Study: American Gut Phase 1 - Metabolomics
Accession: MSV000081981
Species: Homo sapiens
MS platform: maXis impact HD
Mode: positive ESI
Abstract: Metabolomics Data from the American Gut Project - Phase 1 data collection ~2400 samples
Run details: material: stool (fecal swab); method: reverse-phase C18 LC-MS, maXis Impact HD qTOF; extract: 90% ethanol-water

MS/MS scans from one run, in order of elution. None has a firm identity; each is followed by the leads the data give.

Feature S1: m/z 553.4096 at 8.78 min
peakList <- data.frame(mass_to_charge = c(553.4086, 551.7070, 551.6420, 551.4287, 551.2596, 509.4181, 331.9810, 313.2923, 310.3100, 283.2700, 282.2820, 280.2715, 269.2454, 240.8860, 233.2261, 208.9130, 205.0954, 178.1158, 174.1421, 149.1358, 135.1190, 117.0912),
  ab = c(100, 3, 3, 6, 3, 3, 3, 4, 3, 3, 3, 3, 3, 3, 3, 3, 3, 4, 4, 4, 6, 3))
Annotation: Ion formula probably C30H58NaO7+. A better scan would help confirm this.

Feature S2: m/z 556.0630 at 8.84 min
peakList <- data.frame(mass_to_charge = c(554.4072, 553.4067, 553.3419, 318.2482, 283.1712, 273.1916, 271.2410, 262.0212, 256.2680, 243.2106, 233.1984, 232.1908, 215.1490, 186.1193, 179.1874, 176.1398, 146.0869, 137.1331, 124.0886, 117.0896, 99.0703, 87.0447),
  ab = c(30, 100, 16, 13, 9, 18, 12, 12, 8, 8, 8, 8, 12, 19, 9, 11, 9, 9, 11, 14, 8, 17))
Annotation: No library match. No formula scored well. Fragments with one fitting formula: 137.1331 C10H17+, 87.0447 C4H7O2+.

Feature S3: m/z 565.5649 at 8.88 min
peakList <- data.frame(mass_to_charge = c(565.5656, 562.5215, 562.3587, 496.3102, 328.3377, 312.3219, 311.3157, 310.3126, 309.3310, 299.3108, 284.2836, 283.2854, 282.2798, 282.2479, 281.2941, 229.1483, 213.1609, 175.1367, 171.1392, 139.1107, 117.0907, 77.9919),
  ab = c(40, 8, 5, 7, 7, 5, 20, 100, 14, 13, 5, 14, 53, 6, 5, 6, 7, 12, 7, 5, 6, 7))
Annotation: Composition C36H73N2O2+; not identified further. A better scan would help confirm this.

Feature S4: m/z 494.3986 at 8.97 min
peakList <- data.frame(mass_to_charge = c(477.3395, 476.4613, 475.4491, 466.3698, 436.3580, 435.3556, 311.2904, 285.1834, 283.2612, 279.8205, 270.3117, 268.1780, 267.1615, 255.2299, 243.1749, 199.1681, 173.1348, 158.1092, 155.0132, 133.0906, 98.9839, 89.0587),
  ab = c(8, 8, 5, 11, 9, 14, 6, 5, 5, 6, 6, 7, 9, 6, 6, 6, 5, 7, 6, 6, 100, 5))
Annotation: Ion formula probably C26H57NO5P+. A better scan would help confirm this. Estimated probability 0.76.

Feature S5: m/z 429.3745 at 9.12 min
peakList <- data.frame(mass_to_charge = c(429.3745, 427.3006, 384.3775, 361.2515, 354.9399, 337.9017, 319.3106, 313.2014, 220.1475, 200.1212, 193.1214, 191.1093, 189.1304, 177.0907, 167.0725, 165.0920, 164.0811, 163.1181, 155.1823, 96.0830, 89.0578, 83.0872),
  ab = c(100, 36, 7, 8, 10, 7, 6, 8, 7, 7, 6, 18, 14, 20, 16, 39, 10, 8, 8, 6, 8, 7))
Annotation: Composition C29H49O2+; not identified further. A better scan would help confirm this.

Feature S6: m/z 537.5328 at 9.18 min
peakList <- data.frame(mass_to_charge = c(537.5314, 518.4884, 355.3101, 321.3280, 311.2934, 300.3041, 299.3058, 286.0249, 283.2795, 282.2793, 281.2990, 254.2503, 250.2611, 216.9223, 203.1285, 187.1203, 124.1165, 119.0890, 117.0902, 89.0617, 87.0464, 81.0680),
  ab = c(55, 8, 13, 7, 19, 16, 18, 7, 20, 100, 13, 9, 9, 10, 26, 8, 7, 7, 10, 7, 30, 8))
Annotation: Ion formula probably C34H69N2O2+. A better scan would help confirm this. Estimated probability 0.84.
Structure candidates for C34H68N2O2 [M+H]+, most likely first: N-[2-(hexadecanoylamino)ethyl]hexadecanamide, CCCCCCCCCCCCCCCC(=O)NCCNC(=O)CCCCCCCCCCCCCCC: 0.27; 2-hexyl-N-[2-(2-hexyldecanoylamino)ethyl]decanamide, CCCCCCCCC(CCCCCC)C(=O)NCCNC(=O)C(CCCCCC)CCCCCCCC: 0.04; other: 0.69

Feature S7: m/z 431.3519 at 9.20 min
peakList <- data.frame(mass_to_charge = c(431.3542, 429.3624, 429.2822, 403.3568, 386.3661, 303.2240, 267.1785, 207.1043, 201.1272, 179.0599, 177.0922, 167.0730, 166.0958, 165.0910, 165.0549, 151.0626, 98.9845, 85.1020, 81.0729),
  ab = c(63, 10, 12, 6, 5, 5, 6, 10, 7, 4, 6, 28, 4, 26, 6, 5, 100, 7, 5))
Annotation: Ion formula probably C28H47O3+. A better scan would help confirm this. Some main peaks are unassigned, so the spectrum may be mixed.

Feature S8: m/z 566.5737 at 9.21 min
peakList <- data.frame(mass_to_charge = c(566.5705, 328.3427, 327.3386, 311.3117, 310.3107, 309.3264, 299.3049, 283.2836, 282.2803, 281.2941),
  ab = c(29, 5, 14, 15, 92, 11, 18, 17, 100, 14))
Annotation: [M+H]+ of C36H72N2O2; a weak lead is N-[2-(hexadecanoylamino)ethyl]octadecanamide, CCCCCCCCCCCCCCCCCC(=O)NCCNC(=O)CCCCCCCCCCCCCCC or something close to it. The selected precursor is its M+1 isotope peak. Estimated probability 0.60.

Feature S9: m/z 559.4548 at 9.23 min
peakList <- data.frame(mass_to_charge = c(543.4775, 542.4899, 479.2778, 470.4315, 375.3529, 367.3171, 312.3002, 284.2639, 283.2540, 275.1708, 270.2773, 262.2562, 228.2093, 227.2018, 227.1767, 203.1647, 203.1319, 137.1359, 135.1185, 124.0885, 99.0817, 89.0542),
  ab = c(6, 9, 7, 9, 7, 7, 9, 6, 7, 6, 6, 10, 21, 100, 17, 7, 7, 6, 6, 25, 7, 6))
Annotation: Composition C32H63O7+; not identified further. A better scan would help confirm this.

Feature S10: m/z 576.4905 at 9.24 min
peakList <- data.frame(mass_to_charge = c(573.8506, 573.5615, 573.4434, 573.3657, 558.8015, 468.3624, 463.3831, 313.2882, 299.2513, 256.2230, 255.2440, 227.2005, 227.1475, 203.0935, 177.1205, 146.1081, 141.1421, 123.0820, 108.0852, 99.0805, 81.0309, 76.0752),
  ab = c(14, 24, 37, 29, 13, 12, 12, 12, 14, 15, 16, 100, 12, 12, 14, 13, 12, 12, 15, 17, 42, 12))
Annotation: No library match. No formula scored well. Fragments with one fitting formula: 99.0805 C6H11O+, 76.0752 C3H10NO+.

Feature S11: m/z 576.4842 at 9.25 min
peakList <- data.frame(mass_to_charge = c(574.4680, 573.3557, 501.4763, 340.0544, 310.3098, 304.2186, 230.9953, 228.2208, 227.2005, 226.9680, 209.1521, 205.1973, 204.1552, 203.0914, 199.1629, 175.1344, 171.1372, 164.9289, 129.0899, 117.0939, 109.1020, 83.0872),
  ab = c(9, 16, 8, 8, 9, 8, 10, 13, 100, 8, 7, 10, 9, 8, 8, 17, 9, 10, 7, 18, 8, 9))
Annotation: Ion formula probably C32H66NO7+. Estimated probability 0.57.
Structure candidates for C32H62O7 [M+NH4]+, most likely first: CCCCCCCCCCCCCCCC(=O)OCCOCCOCCOCCOC(=O)CCCCCCC: 0.04; CCCCCCCCCCCC(=O)OCCOCCOCCOCCOC(=O)CCCCCCCCCCC: 0.04; CCCCCCCCCCCCCCCC(=O)OCCOCCOCCOCCOC(=O)C(CC)CCCC: 0.03; other: 0.89

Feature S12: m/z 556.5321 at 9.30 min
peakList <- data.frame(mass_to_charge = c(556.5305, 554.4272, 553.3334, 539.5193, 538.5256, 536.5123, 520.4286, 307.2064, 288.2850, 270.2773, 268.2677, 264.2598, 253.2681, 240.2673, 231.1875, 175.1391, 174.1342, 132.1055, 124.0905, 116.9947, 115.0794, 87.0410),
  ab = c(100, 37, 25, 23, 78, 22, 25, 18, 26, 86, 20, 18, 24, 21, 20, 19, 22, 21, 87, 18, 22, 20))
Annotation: Composition C34H70NO4+; not identified further. A better scan would help confirm this. Some main peaks are unassigned, so the spectrum may be mixed.

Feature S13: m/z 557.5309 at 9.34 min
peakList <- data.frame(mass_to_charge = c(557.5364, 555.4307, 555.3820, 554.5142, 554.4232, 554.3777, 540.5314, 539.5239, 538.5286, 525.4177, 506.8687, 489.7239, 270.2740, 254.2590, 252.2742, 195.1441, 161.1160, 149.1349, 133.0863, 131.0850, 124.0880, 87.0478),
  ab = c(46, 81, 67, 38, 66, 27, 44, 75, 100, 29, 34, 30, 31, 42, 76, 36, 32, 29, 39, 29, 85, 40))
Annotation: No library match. No formula scored well. Fragments with one fitting formula: 131.0850 C10H11+.

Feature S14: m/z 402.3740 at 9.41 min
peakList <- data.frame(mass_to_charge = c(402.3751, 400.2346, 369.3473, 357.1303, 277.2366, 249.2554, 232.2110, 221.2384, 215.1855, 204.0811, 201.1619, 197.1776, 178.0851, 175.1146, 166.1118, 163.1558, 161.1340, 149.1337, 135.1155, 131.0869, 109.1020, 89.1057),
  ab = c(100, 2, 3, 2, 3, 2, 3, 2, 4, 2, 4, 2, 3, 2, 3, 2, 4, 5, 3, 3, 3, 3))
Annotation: Ion formula probably C27H48NO+. A better scan would help confirm this.

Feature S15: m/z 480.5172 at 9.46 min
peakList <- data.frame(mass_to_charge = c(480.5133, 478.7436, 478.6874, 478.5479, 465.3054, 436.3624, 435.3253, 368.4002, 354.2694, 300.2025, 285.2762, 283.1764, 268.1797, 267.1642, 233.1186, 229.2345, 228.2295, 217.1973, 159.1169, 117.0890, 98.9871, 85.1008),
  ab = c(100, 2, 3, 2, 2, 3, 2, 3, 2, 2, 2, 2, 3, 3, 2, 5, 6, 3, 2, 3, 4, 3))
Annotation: Ion formula probably C32H66NO+. A better scan would help confirm this.
